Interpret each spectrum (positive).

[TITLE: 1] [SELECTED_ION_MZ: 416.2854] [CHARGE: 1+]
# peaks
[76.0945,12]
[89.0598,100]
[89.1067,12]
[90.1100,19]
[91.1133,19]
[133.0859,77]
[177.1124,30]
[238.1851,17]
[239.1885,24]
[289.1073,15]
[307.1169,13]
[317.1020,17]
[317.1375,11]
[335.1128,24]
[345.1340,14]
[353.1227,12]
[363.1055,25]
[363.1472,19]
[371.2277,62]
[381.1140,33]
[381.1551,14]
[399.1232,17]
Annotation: Best ion formula, uncertain: C18H42NO9+. A better scan would help confirm this. Much of the strong signal is not assigned to this ion. RT = 219 s

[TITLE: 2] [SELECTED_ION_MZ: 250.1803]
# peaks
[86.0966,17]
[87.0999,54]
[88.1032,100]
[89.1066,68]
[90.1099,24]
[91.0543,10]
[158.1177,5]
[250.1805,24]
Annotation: Composition C15H24NO2+; not identified further. A better scan would help confirm this. Much of the strong signal is not assigned to this ion. RT = 219 s

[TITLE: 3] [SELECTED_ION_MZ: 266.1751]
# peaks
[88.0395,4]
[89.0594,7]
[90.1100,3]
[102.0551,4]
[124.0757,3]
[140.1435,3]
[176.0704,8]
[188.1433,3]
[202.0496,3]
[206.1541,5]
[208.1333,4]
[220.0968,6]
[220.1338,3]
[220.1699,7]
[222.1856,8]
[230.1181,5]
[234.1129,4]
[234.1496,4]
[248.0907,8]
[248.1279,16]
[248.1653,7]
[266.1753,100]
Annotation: Ion C15H24NO3+, likely [M+H]+ of C15H23NO3; structure open. RT = 219 s.
Peak assignments: m/z 88.0395 C3H6NO2+; m/z 102.0551 C4H8NO2+; m/z 124.0757 C7H10NO+; m/z 140.1435 C9H18N+; m/z 188.1433 C13H18N+ (C2H6O3 lost); m/z 206.1541 C13H20NO+ (C2H4O2 lost); m/z 208.1333 C12H18NO2+ (C3H6O lost); m/z 220.1338 C13H18NO2+ (C2H6O lost); m/z 220.1699 C14H22NO+ (CH2O2 lost); m/z 222.1856 C14H24NO+ (CO2 lost); m/z 234.1496 C14H20NO2+ (CH4O lost); m/z 248.1653 C15H22NO2+ (H2O lost); m/z 266.1753 C15H24NO3+ (precursor)

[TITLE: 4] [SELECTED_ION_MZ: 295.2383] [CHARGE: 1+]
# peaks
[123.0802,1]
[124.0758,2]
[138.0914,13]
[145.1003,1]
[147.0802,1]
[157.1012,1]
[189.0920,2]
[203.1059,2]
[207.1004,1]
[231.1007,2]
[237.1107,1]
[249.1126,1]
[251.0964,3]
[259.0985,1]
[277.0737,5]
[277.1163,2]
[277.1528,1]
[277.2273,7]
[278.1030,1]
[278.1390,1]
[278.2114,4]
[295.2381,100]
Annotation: Best ion formula, uncertain: C17H31N2O2+. RT = 222 s.
Peak assignments: m/z 123.0802 C8H11O+; m/z 124.0758 C7H10NO+; m/z 138.0914 C8H12NO+; m/z 145.1003 C11H13+; m/z 147.0802 C10H11O+; m/z 157.1012 C12H13+; m/z 277.2273 C17H29N2O+ (H2O lost); m/z 278.2114 C17H28NO2+ (NH3 lost); m/z 295.2381 C17H31N2O2+ (precursor)

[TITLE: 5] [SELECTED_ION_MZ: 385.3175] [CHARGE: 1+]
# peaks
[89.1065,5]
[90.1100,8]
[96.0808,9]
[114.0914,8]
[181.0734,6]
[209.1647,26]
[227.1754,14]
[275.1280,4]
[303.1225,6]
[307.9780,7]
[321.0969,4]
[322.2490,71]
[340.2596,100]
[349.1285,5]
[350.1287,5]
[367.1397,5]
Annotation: Precursor loses C2H7N to 340.2596. By mass alone: 114.0914 C6H12NO+, 96.0808 C6H10N+. Candidate ion formulas, none certain: C20H41N4O3+ (score 0.42, explains 62%). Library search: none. RT = 228 s

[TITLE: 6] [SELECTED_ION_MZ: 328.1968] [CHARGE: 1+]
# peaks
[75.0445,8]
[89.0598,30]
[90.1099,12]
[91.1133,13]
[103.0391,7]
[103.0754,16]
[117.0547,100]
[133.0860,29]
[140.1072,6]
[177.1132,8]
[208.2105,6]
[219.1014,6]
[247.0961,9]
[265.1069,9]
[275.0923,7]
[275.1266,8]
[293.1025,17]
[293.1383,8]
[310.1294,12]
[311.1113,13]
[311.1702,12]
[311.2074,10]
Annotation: [M+NH4]+ of C13H26O8; a weak lead is COC(=O)COCCOCCOCCOCCOCCO or something close to it. RT = 229 s.
Possible structures for C13H26O8 [M+NH4]+ (probability): COC(=O)COCCOCCOCCOCCOCCO 0.24; something else 0.76
Peak assignments: m/z 75.0445 C3H7O2+; m/z 89.0598 C4H9O2+; m/z 103.0391 C4H7O3+; m/z 103.0754 C5H11O2+; m/z 117.0547 C5H9O3+; m/z 133.0860 C6H13O3+; m/z 177.1132 C8H17O4+; m/z 311.1702 C13H27O8+ (NH3 lost)

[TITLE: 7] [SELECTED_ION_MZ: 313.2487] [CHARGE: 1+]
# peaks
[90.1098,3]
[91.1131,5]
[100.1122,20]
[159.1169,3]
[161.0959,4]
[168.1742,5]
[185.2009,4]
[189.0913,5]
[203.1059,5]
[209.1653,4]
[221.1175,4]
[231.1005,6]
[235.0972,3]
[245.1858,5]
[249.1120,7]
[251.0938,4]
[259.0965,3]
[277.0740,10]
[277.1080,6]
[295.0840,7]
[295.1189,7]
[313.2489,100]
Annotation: Best ion formula, uncertain: C17H33N2O3+. Another ion of the same compound would help confirm this. RT = 230 s

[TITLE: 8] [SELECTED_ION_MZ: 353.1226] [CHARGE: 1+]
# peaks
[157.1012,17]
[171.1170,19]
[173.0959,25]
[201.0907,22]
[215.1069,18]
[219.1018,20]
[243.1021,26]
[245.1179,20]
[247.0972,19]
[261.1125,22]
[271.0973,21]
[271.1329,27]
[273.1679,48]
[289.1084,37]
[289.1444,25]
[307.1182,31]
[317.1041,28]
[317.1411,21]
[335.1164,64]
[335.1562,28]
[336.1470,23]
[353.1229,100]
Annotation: Best ion formula, uncertain: C17H21O8+. RT = 231 s.
Peak assignments: m/z 157.1012 C12H13+; m/z 171.1170 C13H15+; m/z 173.0959 C12H13O+; m/z 201.0907 C13H13O2+; m/z 215.1069 C14H15O2+; m/z 219.1018 C13H15O3+; m/z 243.1021 C15H15O3+; m/z 245.1179 C15H17O3+; m/z 247.0972 C14H15O4+; m/z 261.1125 C15H17O4+ (C2H4O4 lost); m/z 271.0973 C16H15O4+ (CH6O4 lost); m/z 307.1182 C16H19O6+ (CH2O2 lost); m/z 353.1229 C17H21O8+ (precursor)

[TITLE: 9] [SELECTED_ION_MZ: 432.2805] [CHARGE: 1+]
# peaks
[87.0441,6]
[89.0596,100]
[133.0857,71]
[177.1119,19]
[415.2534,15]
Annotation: Likely Nonaethylene glycol, OCCOCCOCCOCCOCCOCCOCCOCCOCCO (C18H38O10, [M+NH4]+). Class: Organooxygen compounds. RT = 231 s.
Possible structures for C18H38O10 [M+NH4]+ (probability): Nonaethylene glycol, OCCOCCOCCOCCOCCOCCOCCOCCOCCO 0.88; something else 0.12
Peak assignments: m/z 87.0441 C4H7O2+; m/z 89.0596 C4H9O2+ (piece *CCOCCO); m/z 133.0857 C6H13O3+ (piece *CCOCCOCCO); m/z 177.1119 C8H17O4+ (piece *CCOCCOCCOCCO); m/z 415.2534 C18H39O10+ (NH3 lost)

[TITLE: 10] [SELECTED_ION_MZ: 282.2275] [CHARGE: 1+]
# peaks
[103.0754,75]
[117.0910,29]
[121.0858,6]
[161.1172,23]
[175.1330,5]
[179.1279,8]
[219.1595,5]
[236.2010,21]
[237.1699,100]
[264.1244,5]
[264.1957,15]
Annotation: Ion C13H32NO5+, likely [M+NH4]+ of C13H28O5; structure open. RT = 233 s.
Peak assignments: m/z 103.0754 C5H11O2+; m/z 117.0910 C6H13O2+; m/z 121.0858 C5H13O3+; m/z 179.1279 C8H19O4+; m/z 219.1595 C11H23O4+ (C2H9NO lost); m/z 237.1699 C11H25O5+ (C2H7N lost)

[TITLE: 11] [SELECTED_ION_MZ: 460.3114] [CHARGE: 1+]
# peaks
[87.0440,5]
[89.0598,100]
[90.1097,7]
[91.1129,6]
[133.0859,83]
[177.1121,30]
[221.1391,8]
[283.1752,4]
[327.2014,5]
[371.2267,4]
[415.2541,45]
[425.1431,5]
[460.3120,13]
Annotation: Tentatively PEG-10EO, CCOCCOCCOCCOCCOCCOCCOCCOCCOCCO (C20H42O10, [M+NH4]+). Class: Organooxygen compounds. RT = 234 s.
Possible structures for C20H42O10 [M+NH4]+ (probability): PEG-10EO, CCOCCOCCOCCOCCOCCOCCOCCOCCOCCO 0.53; something else 0.47
Peak assignments: m/z 87.0440 C4H7O2+; m/z 89.0598 C4H9O2+; m/z 133.0859 C6H13O3+; m/z 177.1121 C8H17O4+; m/z 221.1391 C10H21O5+; m/z 283.1752 C12H27O7+; m/z 327.2014 C14H31O8+; m/z 371.2267 C16H35O9+ (C4H11NO lost); m/z 415.2541 C18H39O10+ (C2H7N lost); m/z 460.3120 C20H46NO10+ (precursor)

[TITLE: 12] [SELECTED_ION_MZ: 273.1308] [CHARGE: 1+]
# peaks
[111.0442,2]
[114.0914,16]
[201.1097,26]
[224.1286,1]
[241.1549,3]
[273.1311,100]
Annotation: Ion C11H22NaO6+, likely [M+Na]+ of C11H22O6; structure open. Another ion of the same compound would help confirm this. RT = 234 s.
Peak assignments: m/z 111.0442 C6H7O2+; m/z 201.1097 C8H18NaO4+ (C3H4O2 lost); m/z 273.1311 C11H22NaO6+ (precursor)

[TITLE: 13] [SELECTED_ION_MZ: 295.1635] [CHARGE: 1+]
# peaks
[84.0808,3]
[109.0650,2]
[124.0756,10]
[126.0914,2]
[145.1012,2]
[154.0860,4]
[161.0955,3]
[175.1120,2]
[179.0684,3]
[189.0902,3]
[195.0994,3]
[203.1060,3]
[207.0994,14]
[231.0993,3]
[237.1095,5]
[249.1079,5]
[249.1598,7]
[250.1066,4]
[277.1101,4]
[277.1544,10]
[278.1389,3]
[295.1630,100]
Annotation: Precursor loses C2H7N to 250.1066. By mass alone: 154.0860 C8H12NO2+, 145.1012 C11H13+, 126.0914 C7H12NO+, 124.0756 C7H10NO+, 109.0650 C7H9O+, 84.0808 C5H10N+. No formula scored well. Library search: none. RT = 236 s

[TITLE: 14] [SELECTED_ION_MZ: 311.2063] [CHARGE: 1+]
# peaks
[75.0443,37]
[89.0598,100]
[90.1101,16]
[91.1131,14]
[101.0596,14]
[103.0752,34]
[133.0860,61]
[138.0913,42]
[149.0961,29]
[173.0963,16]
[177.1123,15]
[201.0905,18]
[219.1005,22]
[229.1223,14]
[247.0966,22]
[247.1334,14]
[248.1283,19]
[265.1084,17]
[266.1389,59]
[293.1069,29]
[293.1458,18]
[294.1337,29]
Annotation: By mass alone: 138.0913 C8H12NO+, 133.0860 C6H13O3+, 103.0752 C5H11O2+, 101.0596 C5H9O2+, 89.0598 C4H9O2+, 75.0443 C3H7O2+. No formula scored well. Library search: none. RT = 236 s

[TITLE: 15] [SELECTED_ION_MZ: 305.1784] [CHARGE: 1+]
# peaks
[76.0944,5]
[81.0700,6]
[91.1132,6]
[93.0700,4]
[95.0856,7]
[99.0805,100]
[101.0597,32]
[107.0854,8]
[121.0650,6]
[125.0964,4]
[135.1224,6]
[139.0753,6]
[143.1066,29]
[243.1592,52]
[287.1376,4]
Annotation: Candidate ion formulas, none certain: C15H29O4S+ (score 0.61, explains 80%). Top candidate: [M+H]+ of C15H28O4S. Under C15H29O4S+: peaks explained: 243.1592 C13H23O4+, 143.1066 C8H15O2+, 139.0753 C8H11O2+, 125.0964 C8H13O+, 121.0650 C8H9O+, 107.0854 C8H11+, 101.0597 C5H9O2+, 99.0805 C6H11O+, 95.0856 C7H11+, 93.0700 C7H9+, 81.0700 C6H9+. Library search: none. RT = 237 s

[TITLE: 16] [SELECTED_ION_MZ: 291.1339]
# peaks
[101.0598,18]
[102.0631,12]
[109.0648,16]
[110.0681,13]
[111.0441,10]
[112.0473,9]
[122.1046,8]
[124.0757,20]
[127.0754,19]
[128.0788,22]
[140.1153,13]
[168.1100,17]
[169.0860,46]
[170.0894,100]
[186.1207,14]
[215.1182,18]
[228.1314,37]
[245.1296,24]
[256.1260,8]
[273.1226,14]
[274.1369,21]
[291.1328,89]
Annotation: Composition C15H19N2O4+; not identified further. A better scan would help confirm this. RT = 238 s

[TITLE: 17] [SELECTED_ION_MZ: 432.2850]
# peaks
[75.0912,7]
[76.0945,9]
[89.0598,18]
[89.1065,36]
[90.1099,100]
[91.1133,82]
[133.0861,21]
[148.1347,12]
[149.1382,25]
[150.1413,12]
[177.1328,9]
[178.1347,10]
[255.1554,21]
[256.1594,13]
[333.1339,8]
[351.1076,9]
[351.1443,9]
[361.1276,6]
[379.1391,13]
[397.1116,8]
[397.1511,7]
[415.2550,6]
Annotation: By mass alone: 133.0861 C6H13O3+, 89.0598 C4H9O2+. No formula scored well. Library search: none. RT = 241 s

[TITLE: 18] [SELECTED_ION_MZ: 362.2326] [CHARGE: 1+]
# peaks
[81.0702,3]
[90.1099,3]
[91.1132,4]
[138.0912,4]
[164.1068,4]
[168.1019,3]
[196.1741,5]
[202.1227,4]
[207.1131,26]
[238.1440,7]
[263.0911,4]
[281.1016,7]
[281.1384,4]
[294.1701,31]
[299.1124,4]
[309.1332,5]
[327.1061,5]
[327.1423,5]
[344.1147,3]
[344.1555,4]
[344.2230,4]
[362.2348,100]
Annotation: Best ion formula, uncertain: C21H32NO4+. A better scan would help confirm this. RT = 244 s

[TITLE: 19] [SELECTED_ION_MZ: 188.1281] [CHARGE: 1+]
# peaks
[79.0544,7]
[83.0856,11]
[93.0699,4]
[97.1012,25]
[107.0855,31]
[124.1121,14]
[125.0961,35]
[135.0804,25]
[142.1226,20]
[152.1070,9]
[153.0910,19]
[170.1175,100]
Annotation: Tentatively 9-amino-9-oxononanoic acid, NC(=O)CCCCCCCC(=O)O (C9H17NO3, [M+H]+). Class: Fatty Acyls. RT = 245 s.
Possible structures for C9H17NO3 [M+H]+ (probability): 9-amino-9-oxononanoic acid, NC(=O)CCCCCCCC(=O)O 0.53; 8-amino-7-oxononanoic acid, CC(N)C(=O)CCCCCC(=O)O 0.07; 8-amino-2-methyl-8-oxooctanoic acid, CC(CCCCCC(N)=O)C(=O)O 0.05; something else 0.35
Peak assignments: m/z 79.0544 C6H7+; m/z 83.0856 C6H11+; m/z 93.0699 C7H9+ (C2H9NO3 lost); m/z 97.1012 C7H13+ (C2H5NO3 lost); m/z 107.0855 C8H11+ (CH7NO3 lost); m/z 124.1121 C8H14N+ (CH2O2 + H2O lost); m/z 125.0961 C8H13O+ (CH5NO2 lost); m/z 135.0804 C9H11O+ (2 H2O + NH3 lost); m/z 142.1226 C8H16NO+ (CH2O2 lost); m/z 152.1070 C9H14NO+ (2 H2O lost); m/z 153.0910 C9H13O2+ (H2O + NH3 lost); m/z 170.1175 C9H16NO2+ (H2O lost)

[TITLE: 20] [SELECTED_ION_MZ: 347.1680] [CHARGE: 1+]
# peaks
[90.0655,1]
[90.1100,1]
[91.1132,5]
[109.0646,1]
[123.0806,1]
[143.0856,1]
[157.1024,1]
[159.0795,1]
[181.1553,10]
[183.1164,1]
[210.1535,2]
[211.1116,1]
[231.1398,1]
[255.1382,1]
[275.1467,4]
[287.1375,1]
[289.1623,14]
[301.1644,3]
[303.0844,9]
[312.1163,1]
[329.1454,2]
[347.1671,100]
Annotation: Best ion formula, uncertain: C14H28NaO8+. Another ion of the same compound would help confirm this. RT = 246 s

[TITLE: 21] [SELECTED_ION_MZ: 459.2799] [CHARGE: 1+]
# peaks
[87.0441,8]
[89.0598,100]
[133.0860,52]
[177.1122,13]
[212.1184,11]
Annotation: Likely decaethylene glycol, OCCOCCOCCOCCOCCOCCOCCOCCOCCOCCO (C20H42O11, [M+H]+). Class: Organooxygen compounds. RT = 247 s.
Possible structures for C20H42O11 [M+H]+ (probability): decaethylene glycol, OCCOCCOCCOCCOCCOCCOCCOCCOCCOCCO 0.74; something else 0.26
Peak assignments: m/z 87.0441 C4H7O2+; m/z 89.0598 C4H9O2+ (piece *CCOCCO); m/z 133.0860 C6H13O3+ (piece *CCOCCOCCO); m/z 177.1122 C8H17O4+ (piece *CCOCCOCCOCCO)

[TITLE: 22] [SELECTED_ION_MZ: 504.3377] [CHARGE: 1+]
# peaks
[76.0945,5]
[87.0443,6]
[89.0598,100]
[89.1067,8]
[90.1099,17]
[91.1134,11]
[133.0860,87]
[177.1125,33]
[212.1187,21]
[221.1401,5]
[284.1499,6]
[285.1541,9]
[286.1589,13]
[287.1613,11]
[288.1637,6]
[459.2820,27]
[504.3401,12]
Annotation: Tentatively CCOCCOCCOCCOCCOCCOCCOCCOCCOCCOCCO (C22H46O11, [M+NH4]+). Class: Organooxygen compounds. RT = 247 s.
Possible structures for C22H46O11 [M+NH4]+ (probability): CCOCCOCCOCCOCCOCCOCCOCCOCCOCCOCCO 0.52; OCCOCCOCCOCCOCCCCOCCOCCOCCOCCOCCO 0.03; something else 0.45
Peak assignments: m/z 87.0443 C4H7O2+; m/z 89.0598 C4H9O2+; m/z 133.0860 C6H13O3+; m/z 177.1125 C8H17O4+; m/z 285.1541 C11H25O8+; m/z 504.3401 C22H50NO11+ (precursor)

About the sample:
Source given for the study: environmental samples
Instrument: Q Exactive
Preparation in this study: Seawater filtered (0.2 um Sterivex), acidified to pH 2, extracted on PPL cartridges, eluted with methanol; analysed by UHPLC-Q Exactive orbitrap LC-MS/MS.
This injection: material: seawater dissolved organic matter extract; time: initial; extract: PPL solid-phase extraction, methanol eluate; setting: dark incubation experiment
Data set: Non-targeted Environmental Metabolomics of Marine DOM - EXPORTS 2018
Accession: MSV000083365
